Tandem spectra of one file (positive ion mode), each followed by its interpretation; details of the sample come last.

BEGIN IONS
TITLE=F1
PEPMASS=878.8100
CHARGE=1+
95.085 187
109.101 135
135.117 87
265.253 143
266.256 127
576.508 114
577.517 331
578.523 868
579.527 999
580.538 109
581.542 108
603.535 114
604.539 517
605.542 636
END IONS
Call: Best ion formula, uncertain: C55H106NO6+. The selected precursor is its M+2 isotope peak. Retention 1683 s.

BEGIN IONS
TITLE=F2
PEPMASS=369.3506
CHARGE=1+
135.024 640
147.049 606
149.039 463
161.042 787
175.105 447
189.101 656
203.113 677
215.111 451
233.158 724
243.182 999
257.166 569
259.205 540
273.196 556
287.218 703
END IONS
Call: Composition C27H45+; not identified further. A better scan would help confirm this. Some main peaks are unassigned, so the spectrum may be mixed. Retention 1683 s.

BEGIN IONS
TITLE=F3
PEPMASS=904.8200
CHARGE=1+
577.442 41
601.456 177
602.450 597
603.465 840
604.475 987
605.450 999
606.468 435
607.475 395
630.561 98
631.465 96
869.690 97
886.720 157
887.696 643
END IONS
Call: Best ion formula, uncertain: C57H108NO6+. The selected precursor is its M+2 isotope peak. Retention 1686 s.

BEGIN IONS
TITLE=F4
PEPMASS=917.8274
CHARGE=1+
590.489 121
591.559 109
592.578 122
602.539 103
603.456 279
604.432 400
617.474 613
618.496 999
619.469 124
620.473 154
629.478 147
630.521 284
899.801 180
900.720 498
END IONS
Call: Best ion formula, uncertain: C57H109N2O6+. A better scan would help confirm this. Retention 1686 s.

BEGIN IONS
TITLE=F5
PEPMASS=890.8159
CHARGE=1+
577.470 106 C35H63NO5+•
589.548 60
591.487 999 C36H65NO5+•
593.454 48
603.463 521
617.469 138
873.656 123
END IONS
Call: Best ion formula, uncertain: C56H108NO6+. A better scan would help confirm this. Estimated probability 0.86. Retention 1688 s.

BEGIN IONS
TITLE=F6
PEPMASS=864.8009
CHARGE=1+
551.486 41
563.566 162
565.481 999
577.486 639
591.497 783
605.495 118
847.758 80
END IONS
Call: Best ion formula, uncertain: C54H106NO6+. Retention 1688 s.

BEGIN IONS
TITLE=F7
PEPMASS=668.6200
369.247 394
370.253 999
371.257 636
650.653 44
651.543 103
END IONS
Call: Best ion formula, uncertain: C41H82NO5+. A better scan would help confirm this. Some main peaks are unassigned, so the spectrum may be mixed. Retention 1690 s.

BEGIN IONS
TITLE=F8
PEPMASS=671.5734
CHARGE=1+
135.117 47 C10H15+
147.117 74 C11H15+
149.133 40 C11H17+
161.133 68 C12H17+
303.230 999 C18H32NaO2+
369.352 193 C27H45+
671.575 709 precursor
END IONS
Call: Tentatively the lipid CE 18:2 (C45H76O2, [M+Na]+). Estimated probability 0.57. Retention 1691 s.

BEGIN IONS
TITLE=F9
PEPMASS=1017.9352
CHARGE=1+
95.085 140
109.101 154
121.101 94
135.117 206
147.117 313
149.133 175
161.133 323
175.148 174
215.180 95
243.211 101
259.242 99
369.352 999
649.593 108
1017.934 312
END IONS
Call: By mass alone: 161.133 C12H17+, 149.133 C11H17+, 147.117 C11H15+, 135.117 C10H15+, 121.101 C9H13+, 109.101 C8H13+, 95.085 C7H11+. No formula scored well. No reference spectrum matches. Retention 1693 s.

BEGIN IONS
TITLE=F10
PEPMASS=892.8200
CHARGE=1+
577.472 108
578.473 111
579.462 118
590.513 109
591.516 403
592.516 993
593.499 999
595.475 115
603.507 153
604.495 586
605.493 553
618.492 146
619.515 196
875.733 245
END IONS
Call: Best ion formula, uncertain: C56H108NO6+. The selected precursor is its M+2 isotope peak. Retention 1694 s.

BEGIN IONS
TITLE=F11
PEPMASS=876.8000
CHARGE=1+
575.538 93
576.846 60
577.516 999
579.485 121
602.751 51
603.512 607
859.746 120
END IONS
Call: Composition C55H106NO6+; not identified further. A better scan would help confirm this. Retention 1695 s.

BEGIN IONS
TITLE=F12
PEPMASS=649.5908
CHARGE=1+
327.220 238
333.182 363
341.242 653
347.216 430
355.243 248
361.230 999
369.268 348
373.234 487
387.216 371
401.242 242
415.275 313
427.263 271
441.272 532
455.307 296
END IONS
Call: Best ion formula, uncertain: C45H77O2+. A better scan would help confirm this. Some main peaks are unassigned, so the spectrum may be mixed. Retention 1696 s.

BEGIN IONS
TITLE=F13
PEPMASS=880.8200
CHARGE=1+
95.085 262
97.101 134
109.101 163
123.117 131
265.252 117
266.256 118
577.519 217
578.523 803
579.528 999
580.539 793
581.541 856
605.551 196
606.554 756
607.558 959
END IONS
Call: Composition C55H108NO6+; not identified further. The selected precursor is its M+2 isotope peak. Retention 1702 s.

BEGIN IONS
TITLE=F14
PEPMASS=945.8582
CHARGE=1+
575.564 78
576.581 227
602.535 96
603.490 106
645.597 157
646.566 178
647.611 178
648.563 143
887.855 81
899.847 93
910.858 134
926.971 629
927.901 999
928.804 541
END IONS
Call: Best ion formula, uncertain: C59H113N2O6+. Another ion of the same compound would help confirm this. Some main peaks are unassigned, so the spectrum may be mixed. Retention 1704 s.

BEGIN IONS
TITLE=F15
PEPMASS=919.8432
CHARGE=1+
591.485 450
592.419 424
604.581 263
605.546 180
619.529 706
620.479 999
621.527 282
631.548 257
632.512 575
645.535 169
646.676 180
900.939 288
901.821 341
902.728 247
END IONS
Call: Best ion formula, uncertain: C57H111N2O6+. Another ion of the same compound would help confirm this. Retention 1705 s.

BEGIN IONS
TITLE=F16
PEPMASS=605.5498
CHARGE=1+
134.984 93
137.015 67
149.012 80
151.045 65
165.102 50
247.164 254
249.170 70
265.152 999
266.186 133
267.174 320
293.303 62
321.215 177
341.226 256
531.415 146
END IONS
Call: Composition C39H73O4+; not identified further. A better scan would help confirm this. Some main peaks are unassigned, so the spectrum may be mixed. Retention 1706 s.

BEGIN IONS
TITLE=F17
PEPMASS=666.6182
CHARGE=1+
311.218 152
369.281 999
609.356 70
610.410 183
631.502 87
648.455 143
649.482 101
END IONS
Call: Best ion formula, uncertain: C45H80NO2+. A better scan would help confirm this. Retention 1709 s.

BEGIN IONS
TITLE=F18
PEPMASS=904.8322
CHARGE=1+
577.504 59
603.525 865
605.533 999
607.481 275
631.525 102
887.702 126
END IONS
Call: Best ion formula, uncertain: C57H110NO6+. Retention 1712 s.

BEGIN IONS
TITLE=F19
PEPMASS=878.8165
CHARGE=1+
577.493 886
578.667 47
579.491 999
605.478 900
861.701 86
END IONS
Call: Composition C55H108NO6+; not identified further. A better scan would help confirm this. Some main peaks are unassigned, so the spectrum may be mixed. Retention 1712 s.

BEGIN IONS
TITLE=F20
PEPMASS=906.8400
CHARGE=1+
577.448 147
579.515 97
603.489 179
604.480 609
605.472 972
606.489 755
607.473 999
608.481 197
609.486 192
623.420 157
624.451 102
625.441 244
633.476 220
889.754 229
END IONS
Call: Best ion formula, uncertain: C57H110NO6+. The selected precursor is its M+2 isotope peak. Retention 1717 s.

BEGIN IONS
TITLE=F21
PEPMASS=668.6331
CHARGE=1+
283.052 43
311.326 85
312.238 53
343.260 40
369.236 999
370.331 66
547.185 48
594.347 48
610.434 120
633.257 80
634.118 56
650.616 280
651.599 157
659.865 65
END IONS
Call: Best ion formula, uncertain: C45H82NO2+. A better scan would help confirm this. Retention 1719 s.

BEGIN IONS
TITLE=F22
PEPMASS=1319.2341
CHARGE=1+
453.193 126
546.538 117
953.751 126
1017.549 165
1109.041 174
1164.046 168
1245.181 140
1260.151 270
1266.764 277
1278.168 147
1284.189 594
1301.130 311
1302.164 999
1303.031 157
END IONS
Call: Best ion formula, uncertain: C90H160NO4+. Another ion of the same compound would help confirm this. Retention 1723 s.

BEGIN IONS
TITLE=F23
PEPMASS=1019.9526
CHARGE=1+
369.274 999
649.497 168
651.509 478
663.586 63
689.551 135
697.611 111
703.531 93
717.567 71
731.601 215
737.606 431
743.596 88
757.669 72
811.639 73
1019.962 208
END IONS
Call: Best ion formula, uncertain: C72H123O2+. A better scan would help confirm this. Some main peaks are unassigned, so the spectrum may be mixed. Retention 1725 s.

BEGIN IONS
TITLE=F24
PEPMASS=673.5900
305.245 602 C18H34NaO2+
369.352 117 C27H45+
673.589 999 precursor
END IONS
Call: Ion C45H78NaO2+, likely [M+Na]+ of C45H78O2; structure open. Estimated probability 0.81. Retention 1725 s.

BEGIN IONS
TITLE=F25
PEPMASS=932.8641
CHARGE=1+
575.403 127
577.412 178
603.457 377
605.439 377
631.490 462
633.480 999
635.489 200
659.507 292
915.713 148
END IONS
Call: Best ion formula, uncertain: C59H114NO6+. Some main peaks are unassigned, so the spectrum may be mixed. Retention 1730 s.

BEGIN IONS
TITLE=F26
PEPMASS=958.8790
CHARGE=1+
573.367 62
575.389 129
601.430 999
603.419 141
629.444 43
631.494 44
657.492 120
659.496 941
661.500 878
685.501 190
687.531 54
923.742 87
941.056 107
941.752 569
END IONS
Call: Best ion formula, uncertain: C61H116NO6+. Some main peaks are unassigned, so the spectrum may be mixed. Retention 1735 s.

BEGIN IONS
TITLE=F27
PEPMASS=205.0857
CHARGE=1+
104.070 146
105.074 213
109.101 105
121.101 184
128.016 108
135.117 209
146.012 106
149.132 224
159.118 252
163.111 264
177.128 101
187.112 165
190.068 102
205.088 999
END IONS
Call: Composition C12H13O3+; not identified further. A better scan would help confirm this. Retention 1744 s.

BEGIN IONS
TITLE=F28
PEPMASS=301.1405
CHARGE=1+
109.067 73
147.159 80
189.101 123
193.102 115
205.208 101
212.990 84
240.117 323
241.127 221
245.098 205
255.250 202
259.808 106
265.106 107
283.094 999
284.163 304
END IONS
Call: Best ion formula, uncertain: C16H22NaO4+. Some main peaks are unassigned, so the spectrum may be mixed. Retention 1746 s.

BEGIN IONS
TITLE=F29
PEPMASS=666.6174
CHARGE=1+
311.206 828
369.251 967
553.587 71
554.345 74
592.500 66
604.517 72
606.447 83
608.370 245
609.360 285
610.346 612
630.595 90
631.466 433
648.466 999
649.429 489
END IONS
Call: Best ion formula, uncertain: C45H80NO2+. A better scan would help confirm this. Some main peaks are unassigned, so the spectrum may be mixed. Retention 1748 s.

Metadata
Species: Homo sapiens
Acquired on: LTQ Velos ETD
Sample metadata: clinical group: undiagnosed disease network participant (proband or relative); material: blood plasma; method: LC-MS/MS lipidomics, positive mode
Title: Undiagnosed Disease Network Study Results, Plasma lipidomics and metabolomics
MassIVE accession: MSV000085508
